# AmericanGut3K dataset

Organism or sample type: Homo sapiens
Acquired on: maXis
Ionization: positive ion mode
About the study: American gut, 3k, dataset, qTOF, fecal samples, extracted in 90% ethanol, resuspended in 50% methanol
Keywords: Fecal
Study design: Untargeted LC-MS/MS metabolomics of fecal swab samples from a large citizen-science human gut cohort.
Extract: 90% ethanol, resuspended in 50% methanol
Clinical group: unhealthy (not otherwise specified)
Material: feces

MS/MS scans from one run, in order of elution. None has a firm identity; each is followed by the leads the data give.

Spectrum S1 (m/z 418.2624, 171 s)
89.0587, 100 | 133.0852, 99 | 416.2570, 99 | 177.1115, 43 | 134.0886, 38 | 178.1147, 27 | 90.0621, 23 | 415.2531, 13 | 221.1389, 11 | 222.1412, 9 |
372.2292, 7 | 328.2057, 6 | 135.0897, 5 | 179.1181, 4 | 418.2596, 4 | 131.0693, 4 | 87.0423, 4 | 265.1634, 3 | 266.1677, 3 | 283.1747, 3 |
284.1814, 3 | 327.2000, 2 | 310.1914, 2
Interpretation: Low-mass fragments fit 133.0852 C6H13O3+, 89.0587 C4H9O2+. Commonly read as 133.0852 (polyethylene glycol unit), 89.0587 (polyethylene glycol unit), though other structures fit.

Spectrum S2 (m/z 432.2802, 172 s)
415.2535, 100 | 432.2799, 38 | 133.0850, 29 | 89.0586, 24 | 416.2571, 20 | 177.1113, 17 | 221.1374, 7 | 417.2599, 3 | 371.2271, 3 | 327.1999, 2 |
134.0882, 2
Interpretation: Ion formula C18H42NO10+; adduct and structure open.

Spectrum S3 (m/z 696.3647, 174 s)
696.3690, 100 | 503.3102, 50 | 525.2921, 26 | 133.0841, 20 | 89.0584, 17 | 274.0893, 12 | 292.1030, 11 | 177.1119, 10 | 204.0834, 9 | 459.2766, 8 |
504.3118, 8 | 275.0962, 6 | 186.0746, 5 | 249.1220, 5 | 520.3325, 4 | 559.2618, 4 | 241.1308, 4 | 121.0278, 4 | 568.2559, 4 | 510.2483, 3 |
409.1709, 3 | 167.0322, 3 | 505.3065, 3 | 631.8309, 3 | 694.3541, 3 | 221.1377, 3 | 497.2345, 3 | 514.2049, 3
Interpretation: Not annotated.

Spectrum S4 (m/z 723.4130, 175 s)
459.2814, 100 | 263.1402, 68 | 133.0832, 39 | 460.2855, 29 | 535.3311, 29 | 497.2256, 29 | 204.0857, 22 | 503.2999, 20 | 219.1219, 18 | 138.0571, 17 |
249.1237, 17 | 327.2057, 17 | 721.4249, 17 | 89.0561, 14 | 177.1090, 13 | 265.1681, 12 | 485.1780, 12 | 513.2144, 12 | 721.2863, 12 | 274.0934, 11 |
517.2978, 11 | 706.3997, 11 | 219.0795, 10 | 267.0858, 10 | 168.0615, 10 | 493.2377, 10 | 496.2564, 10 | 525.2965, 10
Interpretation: Ion formula probably C30H63N2O17+. Another ion of the same compound would help confirm this.

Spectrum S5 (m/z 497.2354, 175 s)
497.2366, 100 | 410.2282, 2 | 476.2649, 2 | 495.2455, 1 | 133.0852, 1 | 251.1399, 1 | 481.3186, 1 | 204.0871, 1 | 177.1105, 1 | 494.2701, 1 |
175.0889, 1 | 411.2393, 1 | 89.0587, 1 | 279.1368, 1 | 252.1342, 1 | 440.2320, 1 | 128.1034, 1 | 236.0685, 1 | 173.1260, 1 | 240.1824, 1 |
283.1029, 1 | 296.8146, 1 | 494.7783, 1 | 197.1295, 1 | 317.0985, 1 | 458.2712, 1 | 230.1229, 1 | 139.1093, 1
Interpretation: Low-mass fragments fit 133.0852 C6H13O3+, 89.0587 C4H9O2+. Commonly read as 133.0852 (polyethylene glycol unit), 89.0587 (polyethylene glycol unit), though other structures fit.

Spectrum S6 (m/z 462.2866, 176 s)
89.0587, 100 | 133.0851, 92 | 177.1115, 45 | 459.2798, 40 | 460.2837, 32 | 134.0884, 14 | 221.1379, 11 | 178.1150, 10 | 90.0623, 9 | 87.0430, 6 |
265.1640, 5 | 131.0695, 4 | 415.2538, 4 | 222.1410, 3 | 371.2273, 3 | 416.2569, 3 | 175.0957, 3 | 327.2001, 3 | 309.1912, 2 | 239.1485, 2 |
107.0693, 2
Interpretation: Low-mass fragments fit 133.0851 C6H13O3+, 89.0587 C4H9O2+, 87.0430 C4H7O2+. Commonly read as 133.0851 (polyethylene glycol unit), 89.0587 (polyethylene glycol unit), though other structures fit.

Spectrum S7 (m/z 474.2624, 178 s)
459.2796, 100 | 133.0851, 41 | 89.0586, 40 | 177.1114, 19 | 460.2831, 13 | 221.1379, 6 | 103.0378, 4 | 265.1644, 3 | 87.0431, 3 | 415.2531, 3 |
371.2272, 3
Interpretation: Low-mass fragments fit 133.0851 C6H13O3+, 89.0586 C4H9O2+. Commonly read as 133.0851 (polyethylene glycol unit), 89.0586 (polyethylene glycol unit), though other structures fit.

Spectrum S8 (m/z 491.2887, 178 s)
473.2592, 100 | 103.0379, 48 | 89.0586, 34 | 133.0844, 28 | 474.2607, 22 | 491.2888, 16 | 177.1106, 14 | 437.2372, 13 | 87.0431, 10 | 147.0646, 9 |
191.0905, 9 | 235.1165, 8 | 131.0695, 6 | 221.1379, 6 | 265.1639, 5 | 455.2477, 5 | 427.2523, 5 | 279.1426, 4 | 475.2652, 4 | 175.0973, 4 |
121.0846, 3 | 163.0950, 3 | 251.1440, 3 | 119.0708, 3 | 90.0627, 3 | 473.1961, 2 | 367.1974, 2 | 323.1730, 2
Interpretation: Low-mass fragments fit 131.0695 C6H11O3+, 103.0379 C4H7O3+, 89.0586 C4H9O2+, 87.0431 C4H7O2+. Commonly read as 89.0586 (polyethylene glycol unit), though other structures fit.

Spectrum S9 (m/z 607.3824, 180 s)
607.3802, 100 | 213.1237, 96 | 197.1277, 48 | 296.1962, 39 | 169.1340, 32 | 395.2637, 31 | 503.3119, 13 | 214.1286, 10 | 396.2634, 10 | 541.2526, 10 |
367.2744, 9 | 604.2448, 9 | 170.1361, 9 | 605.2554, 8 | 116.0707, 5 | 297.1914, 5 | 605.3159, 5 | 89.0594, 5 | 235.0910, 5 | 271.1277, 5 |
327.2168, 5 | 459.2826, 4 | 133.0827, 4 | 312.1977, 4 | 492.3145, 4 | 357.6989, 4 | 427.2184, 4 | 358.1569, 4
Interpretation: Ion formula C30H51N6O7+; adduct and structure open.

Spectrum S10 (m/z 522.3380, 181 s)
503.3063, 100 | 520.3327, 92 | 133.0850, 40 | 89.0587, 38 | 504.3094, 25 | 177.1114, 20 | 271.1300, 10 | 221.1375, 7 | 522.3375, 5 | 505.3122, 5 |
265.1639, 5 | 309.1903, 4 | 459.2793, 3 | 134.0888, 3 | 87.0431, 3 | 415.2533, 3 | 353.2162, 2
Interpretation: Ion formula probably C22H50NO12+. The selected precursor is its M+2 isotope peak. Confidence 0.70.

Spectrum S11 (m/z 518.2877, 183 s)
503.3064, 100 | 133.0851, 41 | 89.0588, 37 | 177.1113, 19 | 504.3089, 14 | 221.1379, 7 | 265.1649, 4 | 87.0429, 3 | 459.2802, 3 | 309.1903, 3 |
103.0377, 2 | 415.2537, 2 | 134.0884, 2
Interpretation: Low-mass fragments fit 133.0851 C6H13O3+, 89.0588 C4H9O2+. Commonly read as 133.0851 (polyethylene glycol unit), 89.0588 (polyethylene glycol unit), though other structures fit.

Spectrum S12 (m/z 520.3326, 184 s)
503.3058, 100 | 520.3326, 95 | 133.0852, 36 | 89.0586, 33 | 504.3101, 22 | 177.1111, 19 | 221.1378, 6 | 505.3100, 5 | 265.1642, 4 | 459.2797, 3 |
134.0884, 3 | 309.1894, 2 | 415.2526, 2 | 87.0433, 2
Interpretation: Ion formula C22H50NO12+; adduct and structure open.

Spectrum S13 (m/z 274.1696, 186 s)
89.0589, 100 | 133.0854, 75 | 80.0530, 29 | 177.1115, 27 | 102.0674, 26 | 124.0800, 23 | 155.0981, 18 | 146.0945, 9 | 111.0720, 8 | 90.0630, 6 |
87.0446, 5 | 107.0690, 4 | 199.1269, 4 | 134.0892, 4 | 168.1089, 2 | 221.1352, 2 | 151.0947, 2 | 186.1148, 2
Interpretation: Unknown.

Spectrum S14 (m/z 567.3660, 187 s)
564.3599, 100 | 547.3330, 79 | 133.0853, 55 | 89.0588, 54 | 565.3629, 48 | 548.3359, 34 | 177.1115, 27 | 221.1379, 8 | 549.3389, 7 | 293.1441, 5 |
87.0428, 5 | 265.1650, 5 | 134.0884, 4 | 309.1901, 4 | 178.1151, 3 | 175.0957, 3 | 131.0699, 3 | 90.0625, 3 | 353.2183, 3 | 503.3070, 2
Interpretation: Low-mass fragments fit 133.0853 C6H13O3+, 89.0588 C4H9O2+, 87.0428 C4H7O2+. Commonly read as 133.0853 (polyethylene glycol unit), 89.0588 (polyethylene glycol unit), though other structures fit.

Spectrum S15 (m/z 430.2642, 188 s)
87.0426, 100 C4H7O2+ | 413.2372, 55 C18H37O10+ loss of NH3 | 133.0855, 42 C6H13O3+ | 415.2548, 40 | 430.2641, 28 C18H40NO10+ precursor | 89.0589, 23 C4H9O2+ | 414.2385, 14 | 86.0963, 12 | 126.0551, 11 | 219.1254, 9 |
204.0863, 7 C8H14NO5+ | 349.1742, 6 | 201.1260, 5 C14H17O+ | 340.2071, 5 | 428.2463, 5 | 177.1110, 4 C8H17O4+ | 416.2594, 4 | 203.1040, 4 | 221.1391, 4 | 197.1324, 4 |
325.1871, 3 | 413.1268, 3 | 277.0981, 3 | 168.0634, 3 | 187.0797, 3 | 136.0775, 3 | 258.1405, 3 | 229.1167, 3
Interpretation: Ion formula probably C18H40NO10+. Another ion of the same compound would help confirm this. Confidence 0.85.
